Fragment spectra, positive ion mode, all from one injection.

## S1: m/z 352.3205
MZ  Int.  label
57.0705  35  C4H9+
67.0548  62  C5H7+
69.0704  26  C5H9+
71.0861  21  C5H11+
81.0704  100  C6H9+
83.0862  23  C6H11+
93.0702  14  C7H9+
95.0859  92  C7H11+
97.1013  16  C7H13+
109.1014  52  C8H13+
121.1014  14  C9H13+
123.1170  27  C9H15+
137.1321  14  C10H17+
335.2943  37  C22H39O2+ (NH3 lost)
-> Tentatively the lipid FA 22:3 (C22H38O2, [M+NH4]+). Retention time: 5.9 min.

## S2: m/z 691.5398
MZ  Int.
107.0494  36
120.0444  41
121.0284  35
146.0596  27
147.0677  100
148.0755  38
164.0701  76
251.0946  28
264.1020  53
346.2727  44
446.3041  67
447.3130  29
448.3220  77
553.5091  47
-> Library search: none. No formula scored well. Low-mass fragments fit 146.0596 C9H8NO+, 107.0494 C7H7O+. Retention time: 6.4 min.

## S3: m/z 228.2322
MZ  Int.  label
55.0548  9  C4H7+
57.0704  7  C4H9+
67.0545  2  C5H7+
69.0704  14  C5H9+
70.0656  9  C4H8N+
71.0861  4  C5H11+
83.0860  9  C6H11+
84.0812  11  C5H10N+
95.0858  3  C7H11+
97.1013  5  C7H13+
116.1071  2  C6H14NO+
210.2215  2  C14H28N+ (H2O lost)
222.9455  2
228.2320  100  precursor
-> C14H30NO+; most likely C14H29NO as [M+H]+. No structure assigned. Retention time: 8.2 min.

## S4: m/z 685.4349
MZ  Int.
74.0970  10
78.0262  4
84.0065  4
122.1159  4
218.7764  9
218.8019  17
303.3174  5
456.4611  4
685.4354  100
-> Ion formula probably C42H63NaO4P+. Another ion of the same compound would help confirm this. Retention time: 5.9 min.

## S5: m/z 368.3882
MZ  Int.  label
50.0388  3
57.0704  6  C4H9+
71.0861  4  C5H11+
74.0602  3  C3H8NO+
74.0969  18  C4H12N+
88.0759  13  C4H10NO+
102.0913  6  C5H12NO+
223.1822  7
225.7733  3
368.3881  100  precursor
-> Tentatively 4-icosylmorpholine, CCCCCCCCCCCCCCCCCCCCN1CCOCC1 or a related isomer (C24H49NO, [M+H]+). Retention time: 7.1 min.
Ranked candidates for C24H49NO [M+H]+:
4-icosylmorpholine, CCCCCCCCCCCCCCCCCCCCN1CCOCC1 70%
none of these 30%

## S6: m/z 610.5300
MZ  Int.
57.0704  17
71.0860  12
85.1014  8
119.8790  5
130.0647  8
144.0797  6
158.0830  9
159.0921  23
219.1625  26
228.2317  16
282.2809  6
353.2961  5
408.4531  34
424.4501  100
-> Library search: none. No formula scored well. Low-mass fragments fit 159.0921 C10H11N2+, 130.0647 C9H8N+, 85.1014 C6H13+, 71.0860 C5H11+, 57.0704 C4H9+. Often a marker: 159.0921 (tryptophan immonium); isomers are possible. Retention time: 6.2 min.

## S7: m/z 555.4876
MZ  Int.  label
57.0705  8  C4H9+
107.0496  6  C7H7O+
134.0598  8  C8H8NO+
150.0558  13  C8H8NO2+
161.0710  14  C9H9N2O+
162.0540  6
223.0720  12
308.0229  7
341.2564  9
343.2710  14
355.2735  84  C23H35N2O+
357.2885  83
406.4389  58
537.4769  100  C36H61N2O+ (H2O lost)
-> Ion formula probably C36H63N2O2+. Retention time: 5.9 min.

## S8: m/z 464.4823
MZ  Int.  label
54.0788  7
55.0548  22  C4H7+
55.9279  6
57.0704  15  C4H9+
69.0705  28  C5H9+
71.0860  6  C5H11+
74.0969  8  C4H12N+
83.0858  15  C6H11+
92.8572  6
97.1016  13  C7H13+
303.3210  7
322.7395  7
348.0007  7
464.4827  100  precursor
-> Ion formula probably C31H62NO+. Retention time: 6.3 min.

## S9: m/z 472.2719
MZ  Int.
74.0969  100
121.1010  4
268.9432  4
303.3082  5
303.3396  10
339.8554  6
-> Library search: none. Ranked ion formulas (unconfirmed): C27H39ClN3O2+, score 0.20. Low-mass fragments fit 74.0969 C4H12N+. Retention time: 8.2 min.

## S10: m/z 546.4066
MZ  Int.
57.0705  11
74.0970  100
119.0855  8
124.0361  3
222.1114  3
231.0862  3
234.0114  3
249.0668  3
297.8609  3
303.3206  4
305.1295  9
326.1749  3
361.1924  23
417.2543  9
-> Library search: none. No formula scored well. Low-mass fragments fit 119.0855 C9H11+, 74.0970 C4H12N+. Retention time: 6.3 min.

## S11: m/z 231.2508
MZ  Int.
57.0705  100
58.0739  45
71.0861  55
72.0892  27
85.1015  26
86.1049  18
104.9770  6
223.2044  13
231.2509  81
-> The ion is C14H32NO+. What was isolated is the M+1 isotope of that ion. Retention time: 6.0 min.

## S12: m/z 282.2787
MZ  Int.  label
55.0549  3  C4H7+
57.0705  31  C4H9+
68.0500  4  C4H6N+
69.0578  11
69.0702  4  C5H9+
71.0861  17  C5H11+
83.0861  4  C6H11+
85.1016  9  C6H13+
86.0604  60  C4H8NO+
95.0854  4  C7H11+
134.0963  3
220.1183  10
267.9999  4
282.2784  100  precursor
-> C18H36NO+; most likely C18H35NO as [M+H]+. No structure assigned. Retention time: 5.9 min.

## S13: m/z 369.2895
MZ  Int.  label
55.0549  13  C4H7+
69.0703  10  C5H9+
81.0704  10  C6H9+
95.0857  10  C7H11+
130.0650  23  C9H8N+
144.0805  19  C10H10N+
146.0598  14  C9H8NO+
157.0763  9  C10H9N2+
158.0839  9
171.0914  33  C11H11N2+
218.7608  34
351.2786  100  C24H35N2+ (H2O lost)
352.2867  74  C24H36N2+•
369.2882  10  precursor
-> Ion formula probably C24H37N2O+. Retention time: 5.8 min.

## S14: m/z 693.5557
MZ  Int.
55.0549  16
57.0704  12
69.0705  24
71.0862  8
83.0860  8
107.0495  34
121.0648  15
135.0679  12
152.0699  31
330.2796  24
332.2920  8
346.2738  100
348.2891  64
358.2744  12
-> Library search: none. Ranked ion formulas (unconfirmed): C44H73N2O4+, score 0.36. Low-mass fragments fit 121.0648 C8H9O+, 107.0495 C7H7O+, 83.0860 C6H11+, 57.0704 C4H9+. Retention time: 7.2 min.

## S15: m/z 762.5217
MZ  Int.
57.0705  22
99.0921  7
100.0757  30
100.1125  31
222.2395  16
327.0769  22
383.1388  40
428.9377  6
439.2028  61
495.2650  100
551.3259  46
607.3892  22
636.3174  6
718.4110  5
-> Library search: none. No formula scored well. Low-mass fragments fit 100.1125 C6H14N+, 100.0757 C5H10NO+, 99.0921 C5H11N2+. Retention time: 6.1 min.

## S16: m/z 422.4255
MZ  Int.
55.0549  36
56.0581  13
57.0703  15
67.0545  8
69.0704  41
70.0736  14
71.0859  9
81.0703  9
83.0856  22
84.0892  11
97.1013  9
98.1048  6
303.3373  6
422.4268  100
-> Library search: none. No formula scored well. Low-mass fragments fit 97.1013 C7H13+, 83.0856 C6H11+, 81.0703 C6H9+, 71.0859 C5H11+, 69.0704 C5H9+, 67.0545 C5H7+, 57.0703 C4H9+. Retention time: 6.8 min.

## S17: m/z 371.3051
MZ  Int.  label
57.0706  12  C4H9+
71.0858  7  C5H11+
73.0472  6
91.0576  22
130.0654  15  C9H8N+
134.0594  3  C8H8NO+
143.0602  17  C9H7N2+
144.0681  21  C9H8N2+•
161.0709  30  C9H9N2O+
171.0906  3
214.2533  5  C14H32N+
268.9790  3
285.0091  8
371.3051  100  precursor
-> C24H39N2O+; most likely C24H38N2O as [M+H]+. No structure assigned. Likely class: Indoles and derivatives. This scan alone may not settle the call. Retention time: 6.0 min.

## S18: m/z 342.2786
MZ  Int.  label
55.0549  45  C4H7+
57.0704  13  C4H9+
69.0704  62  C5H9+
71.0859  12  C5H11+
83.0860  39  C6H11+
97.1012  17  C7H13+
103.0543  20  C8H7+
105.0703  11  C8H9+
120.0807  24  C8H10N+
144.0803  17  C10H10N+
148.0755  46  C9H10NO+
162.0916  12  C10H12NO+
223.1947  11
342.2784  100  precursor
-> C23H36NO+; most likely C23H35NO as [M+H]+. No structure assigned. Retention time: 6.1 min.

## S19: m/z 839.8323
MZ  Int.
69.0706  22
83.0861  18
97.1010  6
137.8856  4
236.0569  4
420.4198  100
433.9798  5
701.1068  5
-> The ion at 420.4198 would be the monomer if this is a proton-bound dimer. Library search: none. No formula scored well. Low-mass fragments fit 97.1010 C7H13+, 83.0861 C6H11+. Retention time: 6.7 min.

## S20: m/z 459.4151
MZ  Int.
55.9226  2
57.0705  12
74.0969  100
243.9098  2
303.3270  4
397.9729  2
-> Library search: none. Ranked ion formulas (unconfirmed): C26H55N2O4+, score 0.24. Low-mass fragments fit 74.0969 C4H12N+. Retention time: 6.1 min.

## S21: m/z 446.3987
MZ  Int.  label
57.0704  16  C4H9+
58.0567  5
71.0860  6  C5H11+
74.0969  13  C4H12N+
138.0549  7  C7H8NO2+
194.1173  15  C11H16NO2+
211.2098  5
223.1809  6
223.2007  5
250.1800  8  C15H24NO2+
252.1014  5
389.0323  5
390.3356  17  C25H44NO2+ (C4H8 lost)
446.3976  100  precursor
-> Ion formula probably C29H52NO2+. Retention time: 6.5 min.
Ranked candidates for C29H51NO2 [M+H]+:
N-(2-methylpropyl)-2-octadecoxybenzamide, CCCCCCCCCCCCCCCCCCOc1ccccc1C(=O)NCC(C)C 14%
N,N-diethyl-4-(16-methylheptadecoxy)benzamide, CCN(CC)C(=O)c1ccc(OCCCCCCCCCCCCCCCC(C)C)cc1 5%
5-butoxy-2-(octadecyliminomethyl)phenol, CCCCCCCCCCCCCCCCCCN=Cc1ccc(OCCCC)cc1O 5%
N,N-diethyl-2-(16-methylheptadecoxy)benzamide, CCN(CC)C(=O)c1ccccc1OCCCCCCCCCCCCCCCC(C)C 3%
none of these 73%

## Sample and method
Species: Pseudomonas donghuensis
Mass spectrometer: Q Exactive HF
Sample: genotype: wild type; strain: SVBP6
Dataset: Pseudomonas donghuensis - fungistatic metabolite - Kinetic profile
